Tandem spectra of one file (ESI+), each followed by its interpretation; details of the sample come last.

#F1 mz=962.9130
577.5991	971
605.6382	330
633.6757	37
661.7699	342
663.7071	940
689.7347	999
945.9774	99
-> Tentative composition C61H120NO6+. A better scan would help confirm this. Observed at 1875 s.

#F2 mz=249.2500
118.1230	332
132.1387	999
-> No annotation. Observed at 1877 s.

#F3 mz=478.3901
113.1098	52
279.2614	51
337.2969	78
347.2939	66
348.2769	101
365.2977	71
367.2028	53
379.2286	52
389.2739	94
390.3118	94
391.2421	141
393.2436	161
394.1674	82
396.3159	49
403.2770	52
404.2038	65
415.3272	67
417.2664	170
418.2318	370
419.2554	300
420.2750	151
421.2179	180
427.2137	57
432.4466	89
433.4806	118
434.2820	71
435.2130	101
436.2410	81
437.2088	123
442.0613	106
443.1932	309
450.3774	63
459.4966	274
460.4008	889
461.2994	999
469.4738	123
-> Tentative composition C29H52NO4+. A better scan would help confirm this. Some main peaks are unassigned, so the spectrum may be mixed. Observed at 1876 s.

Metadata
Organism: Homo sapiens
Instrument: LTQ Velos ETD
Study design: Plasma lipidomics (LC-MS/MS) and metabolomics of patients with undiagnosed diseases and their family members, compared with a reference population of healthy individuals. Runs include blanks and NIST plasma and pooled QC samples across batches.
Method: LC-MS/MS lipidomics, positive mode
Material: blood plasma
Dataset: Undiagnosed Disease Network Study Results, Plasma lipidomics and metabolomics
